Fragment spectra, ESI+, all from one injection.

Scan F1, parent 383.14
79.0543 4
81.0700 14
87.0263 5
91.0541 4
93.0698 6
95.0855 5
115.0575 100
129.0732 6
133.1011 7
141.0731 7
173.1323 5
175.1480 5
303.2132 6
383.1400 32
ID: Fragments with one fitting formula: 133.1011 C10H13+, 93.0698 C7H9+, 81.0700 C6H9+. Formula: undetermined. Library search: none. Eluted at 530 s.

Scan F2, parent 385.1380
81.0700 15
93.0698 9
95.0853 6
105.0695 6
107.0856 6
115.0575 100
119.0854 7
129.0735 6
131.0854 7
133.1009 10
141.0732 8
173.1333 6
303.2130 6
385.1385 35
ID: Fragments with one fitting formula: 133.1009 C10H13+, 93.0698 C7H9+, 81.0700 C6H9+. Formula: undetermined. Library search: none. Eluted at 536 s.

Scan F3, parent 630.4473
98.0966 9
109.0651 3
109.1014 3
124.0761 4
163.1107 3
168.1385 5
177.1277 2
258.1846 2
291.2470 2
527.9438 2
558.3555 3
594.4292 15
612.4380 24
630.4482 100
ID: Fragments with one fitting formula: 168.1385 C10H18NO+, 124.0761 C7H10NO+, 98.0966 C6H12N+. Formula: undetermined. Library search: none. Eluted at 537 s.

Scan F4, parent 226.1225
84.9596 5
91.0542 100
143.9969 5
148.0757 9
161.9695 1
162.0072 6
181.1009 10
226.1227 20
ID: Fragments with one fitting formula: 91.0542 C7H7+. Formula: undetermined. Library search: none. Eluted at 538 s.

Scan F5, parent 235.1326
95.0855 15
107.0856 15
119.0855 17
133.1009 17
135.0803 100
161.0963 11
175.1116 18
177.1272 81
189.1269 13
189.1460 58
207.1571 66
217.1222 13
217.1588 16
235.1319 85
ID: Fragments with one fitting formula: 135.0803 C9H11O+, 133.1009 C10H13+, 119.0855 C9H11+. Formula: undetermined. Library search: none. Eluted at 538 s.

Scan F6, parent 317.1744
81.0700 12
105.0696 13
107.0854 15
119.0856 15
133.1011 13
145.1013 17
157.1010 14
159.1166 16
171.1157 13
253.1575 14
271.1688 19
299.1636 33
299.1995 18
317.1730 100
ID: Fragments with one fitting formula: 159.1166 C12H15+, 119.0856 C9H11+, 107.0854 C8H11+. Formula: undetermined. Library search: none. Eluted at 538 s.

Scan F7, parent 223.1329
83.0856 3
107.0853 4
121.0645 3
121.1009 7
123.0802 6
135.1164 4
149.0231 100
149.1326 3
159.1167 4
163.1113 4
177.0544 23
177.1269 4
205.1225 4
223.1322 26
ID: Fragments with one fitting formula: 123.0802 C8H11O+, 121.1009 C9H13+. Formula: undetermined. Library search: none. Eluted at 539 s.

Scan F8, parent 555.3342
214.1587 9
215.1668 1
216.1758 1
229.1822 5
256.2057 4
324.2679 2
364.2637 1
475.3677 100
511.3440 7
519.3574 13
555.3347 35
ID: Formula: undetermined. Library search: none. Eluted at 540 s.
